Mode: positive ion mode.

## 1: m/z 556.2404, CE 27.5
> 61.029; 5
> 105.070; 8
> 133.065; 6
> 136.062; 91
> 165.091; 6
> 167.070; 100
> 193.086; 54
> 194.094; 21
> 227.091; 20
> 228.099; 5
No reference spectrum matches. Formula candidates: C27H34N5O8+ (88% of fragment height). By mass alone: 136.062 C5H6N5+, 105.070 C8H9+. Often a marker: 136.062 (protonated adenine); isomers are possible.

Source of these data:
Source given for the study: Liriodendron chinense
Acquired on: Q Exactive
Dataset: Reference metabolome of Liriodendron chinense, several tissues, redundant spectra removed
